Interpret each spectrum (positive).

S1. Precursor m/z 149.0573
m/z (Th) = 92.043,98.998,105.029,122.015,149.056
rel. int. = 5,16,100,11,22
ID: Ion formula probably C7H10NaO2+. It comes off at 0.0 min.
Peak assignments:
  105.029 C5H6NaO+ loss of C2H4O
  149.056 C7H10NaO2+ (precursor)

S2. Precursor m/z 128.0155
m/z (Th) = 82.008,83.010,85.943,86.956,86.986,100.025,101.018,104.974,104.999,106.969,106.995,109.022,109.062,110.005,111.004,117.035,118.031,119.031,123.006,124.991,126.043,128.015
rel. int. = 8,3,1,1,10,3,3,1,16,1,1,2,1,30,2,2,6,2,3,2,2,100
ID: The ion is C5H6NOS+. It comes off at 0.2 min.

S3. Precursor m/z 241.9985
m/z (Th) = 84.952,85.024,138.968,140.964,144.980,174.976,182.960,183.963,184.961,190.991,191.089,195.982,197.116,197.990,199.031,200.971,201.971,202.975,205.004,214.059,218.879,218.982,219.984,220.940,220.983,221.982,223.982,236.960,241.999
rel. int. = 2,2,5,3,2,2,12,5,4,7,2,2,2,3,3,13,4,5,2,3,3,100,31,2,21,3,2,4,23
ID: Reads as inorganic or metal-containing ion. It comes off at 0.2 min.

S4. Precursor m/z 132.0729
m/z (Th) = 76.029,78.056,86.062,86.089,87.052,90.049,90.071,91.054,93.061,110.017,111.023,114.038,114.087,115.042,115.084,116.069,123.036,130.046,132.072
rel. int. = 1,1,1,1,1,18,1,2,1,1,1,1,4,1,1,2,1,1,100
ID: No confident formula. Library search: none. It comes off at 0.2 min.

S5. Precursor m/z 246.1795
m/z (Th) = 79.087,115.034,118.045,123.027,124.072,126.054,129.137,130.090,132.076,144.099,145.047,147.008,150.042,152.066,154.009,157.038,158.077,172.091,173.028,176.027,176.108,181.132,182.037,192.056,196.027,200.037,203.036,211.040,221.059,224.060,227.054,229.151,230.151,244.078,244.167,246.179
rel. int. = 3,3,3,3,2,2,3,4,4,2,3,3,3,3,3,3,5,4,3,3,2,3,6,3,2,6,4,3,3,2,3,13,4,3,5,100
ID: Neutral losses: NH3 to 229.151. Small ions: 129.137 C7H17N2+. No confident formula. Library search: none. It comes off at 0.2 min.

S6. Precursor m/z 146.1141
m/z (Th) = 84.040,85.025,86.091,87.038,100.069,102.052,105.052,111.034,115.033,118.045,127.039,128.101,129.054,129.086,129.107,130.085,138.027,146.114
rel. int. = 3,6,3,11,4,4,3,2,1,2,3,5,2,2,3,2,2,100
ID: Neutral losses: NH3 to 129.086. No confident formula. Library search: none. It comes off at 0.3 min.

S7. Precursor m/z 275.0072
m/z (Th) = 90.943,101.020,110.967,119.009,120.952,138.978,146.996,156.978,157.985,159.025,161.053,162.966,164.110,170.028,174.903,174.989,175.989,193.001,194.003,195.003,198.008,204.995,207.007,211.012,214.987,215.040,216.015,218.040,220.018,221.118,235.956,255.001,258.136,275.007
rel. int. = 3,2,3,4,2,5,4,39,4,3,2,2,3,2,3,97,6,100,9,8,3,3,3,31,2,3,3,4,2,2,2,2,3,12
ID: Reads as metal adduct ion. This scan alone may not settle the call. It comes off at 0.4 min.

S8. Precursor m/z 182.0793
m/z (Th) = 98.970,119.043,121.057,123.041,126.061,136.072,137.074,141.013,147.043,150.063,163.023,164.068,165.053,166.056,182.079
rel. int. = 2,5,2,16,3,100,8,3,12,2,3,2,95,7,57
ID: The ion is C9H12NO3+. This scan alone may not settle the call. It comes off at 0.4 min.

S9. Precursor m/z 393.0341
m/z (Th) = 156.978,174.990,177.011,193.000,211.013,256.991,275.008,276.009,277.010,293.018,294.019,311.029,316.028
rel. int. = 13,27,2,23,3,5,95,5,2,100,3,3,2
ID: Reads as metal adduct ion. It comes off at 0.4 min.

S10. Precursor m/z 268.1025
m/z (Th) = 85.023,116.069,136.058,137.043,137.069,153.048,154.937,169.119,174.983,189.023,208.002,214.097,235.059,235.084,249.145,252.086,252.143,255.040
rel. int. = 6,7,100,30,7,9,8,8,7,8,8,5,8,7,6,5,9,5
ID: Neutral losses: C5H8O4 to 136.058. Small ions: 116.069 C5H10NO2+. Ranked ion formulas (unconfirmed): C9H18NO8+, score 0.10. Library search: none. It comes off at 0.4 min.

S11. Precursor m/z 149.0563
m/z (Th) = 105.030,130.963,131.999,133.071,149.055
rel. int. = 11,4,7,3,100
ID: Ion formula probably C7H10NaO2+. This scan alone may not settle the call. It comes off at 0.7 min.

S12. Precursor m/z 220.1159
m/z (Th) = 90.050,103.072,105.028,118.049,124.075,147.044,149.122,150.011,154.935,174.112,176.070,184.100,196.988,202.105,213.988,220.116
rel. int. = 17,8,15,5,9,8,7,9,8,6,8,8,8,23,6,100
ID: The ion is C9H18NO5+. This scan alone may not settle the call. It comes off at 0.9 min.

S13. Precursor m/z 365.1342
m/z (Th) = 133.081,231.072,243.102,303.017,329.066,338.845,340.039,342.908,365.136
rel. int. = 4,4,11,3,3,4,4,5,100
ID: Ion formula probably C20H22NaO5+. This ion alone may not settle the call. It comes off at 1.3 min.

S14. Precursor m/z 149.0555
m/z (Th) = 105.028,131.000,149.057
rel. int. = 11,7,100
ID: Ion formula probably C7H10NaO2+. This scan alone may not settle the call. It comes off at 1.3 min.

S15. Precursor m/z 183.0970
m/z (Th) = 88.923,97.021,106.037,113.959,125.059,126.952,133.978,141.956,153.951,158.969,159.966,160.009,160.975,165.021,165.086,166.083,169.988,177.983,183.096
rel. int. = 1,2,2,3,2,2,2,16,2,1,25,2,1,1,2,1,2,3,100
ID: Reads as inorganic or metal-containing ion. It comes off at 1.4 min.

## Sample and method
Sample origin: Homo sapiens
Mass spectrometer: maXis
Material: feces
Clinical group: healthy
Data set: DrugMetabolism
Keywords: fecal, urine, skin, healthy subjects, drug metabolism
